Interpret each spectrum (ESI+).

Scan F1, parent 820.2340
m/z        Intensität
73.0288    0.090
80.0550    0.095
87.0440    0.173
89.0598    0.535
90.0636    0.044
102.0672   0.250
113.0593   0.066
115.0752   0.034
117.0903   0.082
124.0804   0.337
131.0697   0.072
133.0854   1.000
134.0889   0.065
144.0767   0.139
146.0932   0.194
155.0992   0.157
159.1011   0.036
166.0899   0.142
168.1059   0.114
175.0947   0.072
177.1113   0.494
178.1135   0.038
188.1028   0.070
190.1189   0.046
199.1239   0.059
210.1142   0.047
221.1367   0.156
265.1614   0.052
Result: Small ions: 144.0767 C5H10N3O2+, 89.0598 C4H9O2+, 87.0440 C4H7O2+, 73.0288 C3H5O2+. Eluted at 5.0 min.

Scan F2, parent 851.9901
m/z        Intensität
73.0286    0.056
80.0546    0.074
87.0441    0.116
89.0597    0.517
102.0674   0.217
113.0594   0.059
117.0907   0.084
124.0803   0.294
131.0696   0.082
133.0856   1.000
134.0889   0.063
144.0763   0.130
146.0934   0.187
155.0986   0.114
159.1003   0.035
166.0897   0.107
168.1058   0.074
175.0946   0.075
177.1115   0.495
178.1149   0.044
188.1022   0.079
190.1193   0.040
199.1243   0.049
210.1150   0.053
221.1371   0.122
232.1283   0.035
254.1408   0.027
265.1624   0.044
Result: Small ions: 89.0597 C4H9O2+, 87.0441 C4H7O2+, 73.0286 C3H5O2+. Eluted at 5.0 min.

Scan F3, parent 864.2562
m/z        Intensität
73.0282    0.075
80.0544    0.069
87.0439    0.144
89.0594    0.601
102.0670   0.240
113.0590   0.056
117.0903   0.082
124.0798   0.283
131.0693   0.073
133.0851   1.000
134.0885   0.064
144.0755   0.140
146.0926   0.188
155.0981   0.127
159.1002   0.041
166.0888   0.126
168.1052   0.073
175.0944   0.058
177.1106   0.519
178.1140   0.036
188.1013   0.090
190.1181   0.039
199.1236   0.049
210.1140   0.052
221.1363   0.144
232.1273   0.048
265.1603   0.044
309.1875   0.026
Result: Small ions: 146.0926 C5H12N3O2+, 89.0594 C4H9O2+, 87.0439 C4H7O2+, 73.0282 C3H5O2+. Eluted at 5.0 min.

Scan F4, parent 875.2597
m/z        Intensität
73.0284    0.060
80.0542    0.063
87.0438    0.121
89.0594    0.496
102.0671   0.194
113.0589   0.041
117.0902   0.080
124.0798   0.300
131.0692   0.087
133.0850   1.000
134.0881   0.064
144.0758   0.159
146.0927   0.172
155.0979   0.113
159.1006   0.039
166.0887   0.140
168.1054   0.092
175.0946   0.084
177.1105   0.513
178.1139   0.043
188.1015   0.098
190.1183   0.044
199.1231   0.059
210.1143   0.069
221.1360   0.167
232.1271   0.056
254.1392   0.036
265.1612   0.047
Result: Small ions: 146.0927 C5H12N3O2+, 89.0594 C4H9O2+, 87.0438 C4H7O2+, 73.0284 C3H5O2+. Eluted at 5.0 min.

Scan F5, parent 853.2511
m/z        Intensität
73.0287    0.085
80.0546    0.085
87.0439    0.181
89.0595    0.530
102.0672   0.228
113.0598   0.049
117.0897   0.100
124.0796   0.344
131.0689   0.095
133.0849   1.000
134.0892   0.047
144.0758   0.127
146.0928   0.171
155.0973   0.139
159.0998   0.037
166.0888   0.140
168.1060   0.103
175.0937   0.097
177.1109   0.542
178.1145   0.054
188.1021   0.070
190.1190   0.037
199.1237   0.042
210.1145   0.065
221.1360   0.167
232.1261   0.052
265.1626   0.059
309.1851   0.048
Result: Small ions: 89.0595 C4H9O2+, 87.0439 C4H7O2+, 73.0287 C3H5O2+. Eluted at 5.0 min.

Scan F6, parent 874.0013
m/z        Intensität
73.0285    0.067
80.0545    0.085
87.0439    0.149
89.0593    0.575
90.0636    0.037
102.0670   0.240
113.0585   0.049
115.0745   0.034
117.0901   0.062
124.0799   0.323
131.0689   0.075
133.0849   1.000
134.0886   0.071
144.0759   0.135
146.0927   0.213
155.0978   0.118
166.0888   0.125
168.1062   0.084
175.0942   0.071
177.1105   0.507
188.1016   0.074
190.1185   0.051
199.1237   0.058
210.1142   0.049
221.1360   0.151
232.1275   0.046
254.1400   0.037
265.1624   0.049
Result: Small ions: 146.0927 C5H12N3O2+, 89.0593 C4H9O2+, 87.0439 C4H7O2+, 73.0285 C3H5O2+. Eluted at 5.0 min.

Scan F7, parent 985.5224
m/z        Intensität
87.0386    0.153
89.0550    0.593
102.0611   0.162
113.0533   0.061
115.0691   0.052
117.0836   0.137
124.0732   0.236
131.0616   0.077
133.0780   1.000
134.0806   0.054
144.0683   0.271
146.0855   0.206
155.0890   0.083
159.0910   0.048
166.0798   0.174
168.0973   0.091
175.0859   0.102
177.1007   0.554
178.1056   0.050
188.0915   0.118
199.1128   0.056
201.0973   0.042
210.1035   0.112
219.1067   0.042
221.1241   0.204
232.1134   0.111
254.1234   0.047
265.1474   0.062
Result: Tentative composition C56H73N8O4S2+. This ion alone may not settle the call. Eluted at 5.1 min.
Fragment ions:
  221.1241: C10H21O3S+
  219.1067: C10H19O3S+
  201.0973: C10H17O2S+
  199.1128: C14H15O+
  177.1007: C5H13N4O3+
  131.0616: C8H7N2+

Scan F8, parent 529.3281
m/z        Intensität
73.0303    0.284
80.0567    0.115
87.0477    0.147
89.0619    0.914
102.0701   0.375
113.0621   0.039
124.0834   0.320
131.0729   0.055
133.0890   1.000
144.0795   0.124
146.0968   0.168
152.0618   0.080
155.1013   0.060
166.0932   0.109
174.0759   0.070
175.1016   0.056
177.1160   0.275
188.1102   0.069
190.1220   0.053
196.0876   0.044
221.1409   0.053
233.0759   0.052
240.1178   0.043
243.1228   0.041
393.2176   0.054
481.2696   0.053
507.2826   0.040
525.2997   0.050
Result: Small ions: 89.0619 C4H9O2+, 73.0303 C3H5O2+. Eluted at 5.1 min.

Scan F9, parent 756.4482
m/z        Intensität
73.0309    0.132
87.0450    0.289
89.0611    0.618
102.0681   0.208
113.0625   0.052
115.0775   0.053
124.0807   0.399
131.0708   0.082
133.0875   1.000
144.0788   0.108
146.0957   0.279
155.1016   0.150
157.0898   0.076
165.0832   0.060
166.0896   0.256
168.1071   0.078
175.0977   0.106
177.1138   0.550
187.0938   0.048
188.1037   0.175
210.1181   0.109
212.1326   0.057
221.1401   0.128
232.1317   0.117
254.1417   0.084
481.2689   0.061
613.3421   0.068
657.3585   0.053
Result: Small ions: 115.0775 C6H11O2+, 89.0611 C4H9O2+, 87.0450 C4H7O2+. Eluted at 5.2 min.

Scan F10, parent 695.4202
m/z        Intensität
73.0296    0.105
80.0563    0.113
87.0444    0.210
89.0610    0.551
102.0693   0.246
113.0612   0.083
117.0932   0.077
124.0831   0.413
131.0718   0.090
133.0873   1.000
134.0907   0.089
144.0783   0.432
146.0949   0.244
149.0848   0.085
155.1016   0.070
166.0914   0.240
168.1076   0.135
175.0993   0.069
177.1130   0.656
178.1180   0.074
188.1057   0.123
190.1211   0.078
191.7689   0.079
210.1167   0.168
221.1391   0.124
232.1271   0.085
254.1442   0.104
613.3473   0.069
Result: Small ions: 117.0932 C6H13O2+, 89.0610 C4H9O2+, 87.0444 C4H7O2+, 73.0296 C3H5O2+. Eluted at 5.2 min.

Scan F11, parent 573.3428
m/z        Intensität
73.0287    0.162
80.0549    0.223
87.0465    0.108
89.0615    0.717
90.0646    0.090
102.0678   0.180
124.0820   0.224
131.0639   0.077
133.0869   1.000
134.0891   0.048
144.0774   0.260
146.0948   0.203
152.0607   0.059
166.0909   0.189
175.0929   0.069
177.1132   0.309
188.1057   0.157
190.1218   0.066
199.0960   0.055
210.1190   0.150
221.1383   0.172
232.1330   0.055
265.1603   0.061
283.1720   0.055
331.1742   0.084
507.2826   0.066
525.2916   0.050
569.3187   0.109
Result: Small ions: 89.0615 C4H9O2+, 73.0287 C3H5O2+. Eluted at 5.2 min.

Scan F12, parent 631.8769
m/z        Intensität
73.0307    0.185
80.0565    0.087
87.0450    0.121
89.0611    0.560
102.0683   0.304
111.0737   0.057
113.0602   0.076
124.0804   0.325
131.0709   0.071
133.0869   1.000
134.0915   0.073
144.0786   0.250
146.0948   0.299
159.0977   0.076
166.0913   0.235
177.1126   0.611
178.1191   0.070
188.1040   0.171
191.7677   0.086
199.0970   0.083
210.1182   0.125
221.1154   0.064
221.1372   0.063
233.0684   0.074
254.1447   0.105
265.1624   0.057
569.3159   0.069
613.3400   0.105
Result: Small ions: 89.0611 C4H9O2+, 87.0450 C4H7O2+. Eluted at 5.2 min.

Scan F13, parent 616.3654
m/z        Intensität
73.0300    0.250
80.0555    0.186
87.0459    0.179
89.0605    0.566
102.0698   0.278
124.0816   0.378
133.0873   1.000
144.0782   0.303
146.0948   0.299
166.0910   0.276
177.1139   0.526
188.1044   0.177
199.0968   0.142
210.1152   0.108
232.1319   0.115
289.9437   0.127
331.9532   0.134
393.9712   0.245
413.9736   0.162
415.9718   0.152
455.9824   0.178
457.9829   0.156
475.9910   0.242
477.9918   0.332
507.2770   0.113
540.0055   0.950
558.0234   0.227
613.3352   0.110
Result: Small ions: 89.0605 C4H9O2+, 87.0459 C4H7O2+, 73.0300 C3H5O2+. Eluted at 5.2 min.

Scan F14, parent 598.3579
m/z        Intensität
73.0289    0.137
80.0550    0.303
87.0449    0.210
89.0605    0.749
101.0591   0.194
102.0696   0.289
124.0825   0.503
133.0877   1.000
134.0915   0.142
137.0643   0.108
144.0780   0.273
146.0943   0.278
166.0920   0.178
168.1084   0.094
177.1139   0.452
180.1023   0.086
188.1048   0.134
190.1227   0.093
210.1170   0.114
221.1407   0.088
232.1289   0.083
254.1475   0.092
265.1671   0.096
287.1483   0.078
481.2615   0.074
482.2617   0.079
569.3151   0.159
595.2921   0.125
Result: Small ions: 89.0605 C4H9O2+, 87.0449 C4H7O2+, 73.0289 C3H5O2+. Eluted at 5.2 min.

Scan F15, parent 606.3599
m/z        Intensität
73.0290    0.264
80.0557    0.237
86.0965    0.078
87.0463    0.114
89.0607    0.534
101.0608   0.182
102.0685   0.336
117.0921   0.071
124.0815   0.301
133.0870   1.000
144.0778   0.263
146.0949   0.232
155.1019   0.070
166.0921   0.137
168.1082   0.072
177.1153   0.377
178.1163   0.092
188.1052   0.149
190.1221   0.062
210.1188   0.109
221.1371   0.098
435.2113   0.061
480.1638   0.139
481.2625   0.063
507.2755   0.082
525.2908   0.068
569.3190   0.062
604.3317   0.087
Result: Small ions: 89.0607 C4H9O2+, 86.0965 C5H12N+, 73.0290 C3H5O2+. Eluted at 5.2 min.

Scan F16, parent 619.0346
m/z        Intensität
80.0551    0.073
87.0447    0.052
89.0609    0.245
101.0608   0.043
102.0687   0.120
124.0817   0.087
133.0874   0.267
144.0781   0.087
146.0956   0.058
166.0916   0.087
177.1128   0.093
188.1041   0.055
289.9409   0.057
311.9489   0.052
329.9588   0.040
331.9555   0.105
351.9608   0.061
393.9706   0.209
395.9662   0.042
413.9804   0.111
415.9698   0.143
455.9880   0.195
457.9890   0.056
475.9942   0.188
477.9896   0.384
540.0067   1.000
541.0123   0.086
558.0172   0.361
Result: Small ions: 89.0609 C4H9O2+, 87.0447 C4H7O2+. Eluted at 5.3 min.

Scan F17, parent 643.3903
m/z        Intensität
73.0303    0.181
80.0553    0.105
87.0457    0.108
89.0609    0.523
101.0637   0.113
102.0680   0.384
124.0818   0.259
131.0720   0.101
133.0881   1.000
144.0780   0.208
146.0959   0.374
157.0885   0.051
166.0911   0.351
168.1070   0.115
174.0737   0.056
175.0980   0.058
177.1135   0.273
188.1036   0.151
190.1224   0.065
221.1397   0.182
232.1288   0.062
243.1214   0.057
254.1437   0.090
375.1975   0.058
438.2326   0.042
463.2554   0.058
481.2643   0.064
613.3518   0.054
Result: Tentative composition C30H59O14+. Eluted at 5.3 min.
Ranked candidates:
  HO-PEG15-OH, OCCOCCOCCOCCOCCOCCOCCOCCOCCOCCOCCOCCOCCOCCOCCO as [M+H-2H2O]+: 0.30
  CCCCOCCOCCOCCOCCOCCOCCOCCOCCOCCOCCOC(=O)CCCCC(=O)O as [M+H]+: 0.07
  CCOC(=O)CCOCCOCCOCCOCCOCCOCCOCCOCCOCCOCCC(=O)OC(C)(C)C as [M+H]+: 0.05
  CCOC(=O)CCOCCOCCOCCOCCOCCOCCOCCOCCOCCOCCOC1CCCCO1 as [M+H]+: 0.03
  other: 0.55
Fragment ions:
  613.3518: C28H53O14+ (C2H6 lost)
  481.2643: C22H41O11+
  221.1397: C10H21O5+
  177.1135: C8H17O4+
  175.0980: C8H15O4+
  157.0885: C8H13O3+
  131.0720: C6H11O3+
  89.0609: C4H9O2+
  87.0457: C4H7O2+
  73.0303: C3H5O2+

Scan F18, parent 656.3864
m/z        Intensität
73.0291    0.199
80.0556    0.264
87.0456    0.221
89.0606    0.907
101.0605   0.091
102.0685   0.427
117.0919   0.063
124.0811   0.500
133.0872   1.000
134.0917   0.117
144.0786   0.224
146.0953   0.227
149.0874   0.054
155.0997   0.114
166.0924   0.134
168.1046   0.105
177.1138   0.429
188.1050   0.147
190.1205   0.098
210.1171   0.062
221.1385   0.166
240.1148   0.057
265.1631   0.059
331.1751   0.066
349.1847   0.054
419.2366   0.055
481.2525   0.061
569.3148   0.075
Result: Small ions: 89.0606 C4H9O2+, 87.0456 C4H7O2+, 73.0291 C3H5O2+. Eluted at 5.3 min.

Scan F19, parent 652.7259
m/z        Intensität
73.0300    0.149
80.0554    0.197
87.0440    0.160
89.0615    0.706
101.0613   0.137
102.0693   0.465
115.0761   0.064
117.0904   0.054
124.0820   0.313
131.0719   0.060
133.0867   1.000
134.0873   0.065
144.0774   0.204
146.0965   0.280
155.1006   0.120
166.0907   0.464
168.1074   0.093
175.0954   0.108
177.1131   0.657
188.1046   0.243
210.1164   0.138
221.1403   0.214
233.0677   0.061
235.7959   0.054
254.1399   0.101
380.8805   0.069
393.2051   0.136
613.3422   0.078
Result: Small ions: 89.0615 C4H9O2+, 87.0440 C4H7O2+, 73.0300 C3H5O2+. Eluted at 5.3 min.

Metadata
Organism: Homo sapiens
MS platform: maXis
Preparation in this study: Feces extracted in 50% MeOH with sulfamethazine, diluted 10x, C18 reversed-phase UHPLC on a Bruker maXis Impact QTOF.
Extract: 50% methanol
Treatment: no buffer
Method: C18 RP-UHPLC, Bruker maXis Impact
Material: feces
Clinical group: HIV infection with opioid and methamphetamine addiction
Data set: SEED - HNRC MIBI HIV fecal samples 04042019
Tags: CMI, SEED, HIV, fecal, Human
